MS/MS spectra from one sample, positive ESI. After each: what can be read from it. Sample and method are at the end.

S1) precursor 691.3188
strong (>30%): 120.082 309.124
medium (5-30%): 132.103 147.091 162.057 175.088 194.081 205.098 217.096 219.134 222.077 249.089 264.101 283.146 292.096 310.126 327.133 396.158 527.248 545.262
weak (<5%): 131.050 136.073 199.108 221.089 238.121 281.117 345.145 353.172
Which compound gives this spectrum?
Tentative composition C33H47N4O12+. Retention 3.3 min.
Peak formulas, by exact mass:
545.262 = C27H37N4O8+
345.145 = C18H21N2O5+
309.124 = C18H17N2O3+
283.146 = C17H19N2O2+
249.089 = C12H13N2O4+
222.077 = C11H12NO4+
221.089 = C6H13N4O5+
219.134 = C9H19N2O4+
205.098 = C11H13N2O2+
199.108 = C9H15N2O3+
194.081 = C10H12NO3+
175.088 = C10H11N2O+
132.103 = C6H14NO2+
131.050 = C9H7O+
120.082 = C8H10N+

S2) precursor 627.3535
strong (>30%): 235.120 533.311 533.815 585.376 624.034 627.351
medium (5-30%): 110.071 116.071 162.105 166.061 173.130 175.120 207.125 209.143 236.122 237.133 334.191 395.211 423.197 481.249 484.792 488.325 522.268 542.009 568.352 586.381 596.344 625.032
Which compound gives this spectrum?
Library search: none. No confident formula. Fragments with one fitting formula: 116.071 C5H10NO2+, 110.071 C5H8N3+. Retention 3.6 min.

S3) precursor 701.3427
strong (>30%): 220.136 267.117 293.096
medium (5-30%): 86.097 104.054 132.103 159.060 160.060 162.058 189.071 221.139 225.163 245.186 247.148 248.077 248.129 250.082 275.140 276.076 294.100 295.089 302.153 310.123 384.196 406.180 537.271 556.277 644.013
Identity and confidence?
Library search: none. No confident formula. Fragments with one fitting formula: 132.103 C6H14NO2+, 86.097 C5H12N+. Retention 3.6 min.

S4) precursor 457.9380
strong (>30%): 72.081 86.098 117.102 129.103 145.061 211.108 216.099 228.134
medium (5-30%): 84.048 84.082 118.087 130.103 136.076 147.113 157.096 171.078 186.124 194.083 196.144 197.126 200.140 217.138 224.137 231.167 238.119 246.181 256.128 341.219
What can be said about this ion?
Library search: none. No confident formula. Fragments with one fitting formula: 147.113 C6H15N2O2+, 145.061 C5H9N2O3+, 136.076 C8H10NO+, 129.103 C6H13N2O+, 118.087 C5H12NO2+, 117.102 C5H13N2O+, 84.082 C5H10N+, 72.081 C4H10N+. Commonly read as 136.076 (tyrosine immonium), though other structures fit. Retention 3.2 min.

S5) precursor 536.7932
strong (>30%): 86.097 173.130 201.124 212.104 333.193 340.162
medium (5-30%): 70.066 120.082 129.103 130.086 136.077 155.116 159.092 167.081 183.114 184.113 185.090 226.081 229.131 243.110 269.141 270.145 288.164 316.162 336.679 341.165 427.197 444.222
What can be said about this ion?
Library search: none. No confident formula. Fragments with one fitting formula: 159.092 C10H11N2+, 129.103 C6H13N2O+, 120.082 C8H10N+, 86.097 C5H12N+. Commonly read as 159.092 (tryptophan immonium), 120.082 (phenylalanine immonium), 86.097 (leucine or isoleucine immonium), though other structures fit. Retention 3.4 min.

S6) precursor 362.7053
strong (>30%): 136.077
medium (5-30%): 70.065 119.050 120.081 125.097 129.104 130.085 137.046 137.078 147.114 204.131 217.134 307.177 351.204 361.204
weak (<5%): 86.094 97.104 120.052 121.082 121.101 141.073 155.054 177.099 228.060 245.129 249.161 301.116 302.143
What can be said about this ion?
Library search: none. No confident formula. Fragments with one fitting formula: 136.077 C8H10NO+, 125.097 C8H13O+, 120.081 C8H10N+, 70.065 C4H8N+. Commonly read as 136.077 (tyrosine immonium), though other structures fit. Retention 3.3 min.

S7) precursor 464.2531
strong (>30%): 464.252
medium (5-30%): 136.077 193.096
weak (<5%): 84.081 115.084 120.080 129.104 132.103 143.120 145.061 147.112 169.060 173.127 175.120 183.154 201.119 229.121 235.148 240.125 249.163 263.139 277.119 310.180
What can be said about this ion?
Likely formula C22H33N5O6 ([M+H]+, ion C22H34N5O6+). Class: Polypeptides. A better scan would help confirm this. Retention 3.2 min.
Peak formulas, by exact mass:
464.252 = precursor
277.119 = C14H17N2O4+
263.139 = C14H19N2O3+
240.125 = C13H14N5+
193.096 = C8H11N5O+•
175.120 = C6H15N4O2+
145.061 = C5H9N2O3+
136.077 = C8H10NO+
132.103 = C6H14NO2+
84.081 = C5H10N+
Possible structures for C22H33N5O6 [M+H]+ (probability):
16% CC(C)CC(N)C(=O)NC(CCC(N)=O)C(=O)NCC(=O)NC(Cc1ccccc1)C(=O)O (in silico)
84% none of these

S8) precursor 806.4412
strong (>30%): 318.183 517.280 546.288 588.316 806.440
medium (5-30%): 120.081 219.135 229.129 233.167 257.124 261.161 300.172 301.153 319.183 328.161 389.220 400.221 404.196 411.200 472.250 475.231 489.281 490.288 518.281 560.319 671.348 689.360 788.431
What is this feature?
Tentative composition C37H60N9O11+. A better scan would help confirm this. Retention 3.4 min.
Peak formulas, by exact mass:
806.440 = precursor
788.431 = C37H58N9O10+ loss of H2O
671.348 = C29H49N7O11+•
319.183 = C21H23N2O+
318.183 = C17H24N3O3+
301.153 = C13H17N8O+
300.172 = C17H22N3O2+
261.161 = C15H21N2O2+
257.124 = C9H21O8+
229.129 = C7H15N7O2+•
219.135 = C9H19N2O4+
120.081 = C8H10N+

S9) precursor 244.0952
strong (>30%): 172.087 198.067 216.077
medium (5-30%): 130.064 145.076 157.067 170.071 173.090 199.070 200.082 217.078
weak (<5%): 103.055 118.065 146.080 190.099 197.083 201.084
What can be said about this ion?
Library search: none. No confident formula. Fragments with one fitting formula: 172.087 C10H10N3+, 170.071 C10H8N3+. Retention 3.6 min.

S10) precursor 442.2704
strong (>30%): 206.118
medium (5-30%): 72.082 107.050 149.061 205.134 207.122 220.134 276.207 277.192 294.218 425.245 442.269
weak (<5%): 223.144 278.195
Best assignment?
Likely formula C25H35N3O4 ([M+H]+, ion C25H36N3O4+). Class: Phenols. Retention 3.2 min.
Peak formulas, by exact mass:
442.269 = precursor
425.245 = C25H33N2O4+ loss of NH3
294.218 = C16H28N3O2+
277.192 = C16H25N2O2+
220.134 = C13H18NO2+
206.118 = C12H16NO2+
205.134 = C12H17N2O+
149.061 = C9H9O2+
107.050 = C7H7O+
72.082 = C4H10N+
Possible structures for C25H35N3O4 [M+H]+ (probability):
11% NCCCCN(CCCNC(=O)CCc1ccc(O)cc1)C(=O)CCc1ccc(O)cc1 (in silico)
5% O=C(CCc1ccc(O)cc1)NCCCCNCCCNC(=O)CCc1ccc(O)cc1 (in silico)
84% none of these

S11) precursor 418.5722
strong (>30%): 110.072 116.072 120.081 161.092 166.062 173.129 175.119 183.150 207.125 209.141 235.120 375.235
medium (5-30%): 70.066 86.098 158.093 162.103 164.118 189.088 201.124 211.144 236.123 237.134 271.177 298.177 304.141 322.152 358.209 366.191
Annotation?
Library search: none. No confident formula. Fragments with one fitting formula: 173.129 C8H17N2O2+, 164.118 C9H14N3+, 162.103 C9H12N3+, 161.092 C6H13N2O3+, 158.093 C6H12N3O2+, 120.081 C8H10N+, 116.072 C5H10NO2+, 110.072 C5H8N3+, 70.066 C4H8N+. Commonly read as 120.081 (phenylalanine immonium), 110.072 (histidine immonium), 70.066 (proline immonium), though other structures fit. Retention 3.6 min.

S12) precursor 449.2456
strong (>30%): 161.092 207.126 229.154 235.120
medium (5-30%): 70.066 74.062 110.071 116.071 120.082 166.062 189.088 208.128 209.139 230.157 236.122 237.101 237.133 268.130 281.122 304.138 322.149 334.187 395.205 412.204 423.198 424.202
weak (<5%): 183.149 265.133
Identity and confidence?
Likely magnesium adduct ion: MgC17H37N4O8+. Retention 3.7 min.

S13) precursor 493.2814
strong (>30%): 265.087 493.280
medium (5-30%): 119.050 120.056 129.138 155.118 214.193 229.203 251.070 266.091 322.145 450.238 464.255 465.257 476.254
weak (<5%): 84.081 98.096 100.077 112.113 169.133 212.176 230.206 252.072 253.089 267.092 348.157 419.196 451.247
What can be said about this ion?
Tentatively O=C1C2c3cc(ccc3OC2c2ccc(O)cc2)C2CC(O)=NCCCN1CCCCNCCCN2 or a related isomer (C28H36N4O4, [M+H]+). Retention 3.1 min.
Peak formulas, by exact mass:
493.280 = precursor
464.255 = C27H34N3O4+ loss of CH3N
322.145 = C20H20NO3+
265.087 = C17H13O3+
229.203 = C11H25N4O+
214.193 = C11H24N3O+
212.176 = C11H22N3O+
155.118 = C8H15N2O+
129.138 = C7H17N2+
120.056 = C6H6N3+
119.050 = C8H7O+
112.113 = C7H14N+
Possible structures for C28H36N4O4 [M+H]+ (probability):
35% O=C1C2c3cc(ccc3OC2c2ccc(O)cc2)C2CC(O)=NCCCN1CCCCNCCCN2
12% O=C1CC2NCCCNCCCCN(CCCN1)C(=O)C=Cc1ccc(O)c(c1)Oc1ccc2cc1
11% O=C1CC2NCCCNCCCCN(CCCN1)C(=O)C1c3c(cccc32)OC1c1ccc(O)cc1
6% O=C1CC2NCCCCNCCCN(CCCN1)C(=O)C1c3cc2ccc3OC1c1ccc(O)cc1
36% none of these

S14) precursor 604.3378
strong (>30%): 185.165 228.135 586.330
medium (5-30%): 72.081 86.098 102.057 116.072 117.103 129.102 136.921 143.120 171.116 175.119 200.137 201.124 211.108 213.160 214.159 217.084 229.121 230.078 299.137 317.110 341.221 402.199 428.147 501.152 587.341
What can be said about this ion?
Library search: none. No confident formula. Neutral losses: H2O to 586.330. Fragments with one fitting formula: 117.103 C5H13N2O+, 72.081 C4H10N+. Retention 3.4 min.

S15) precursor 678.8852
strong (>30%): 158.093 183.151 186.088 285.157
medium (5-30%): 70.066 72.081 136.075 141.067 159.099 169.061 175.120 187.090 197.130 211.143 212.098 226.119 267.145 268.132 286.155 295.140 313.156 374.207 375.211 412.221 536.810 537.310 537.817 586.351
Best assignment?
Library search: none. No confident formula. Fragments with one fitting formula: 169.061 C7H9N2O3+, 158.093 C6H12N3O2+, 141.067 C6H9N2O2+, 72.081 C4H10N+, 70.066 C4H8N+. Retention 3.6 min.

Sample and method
Species: Acinonyx jubatus
MS platform: maXis
Material: feces
Health: healthy
Time: day 4 of diet change
Study: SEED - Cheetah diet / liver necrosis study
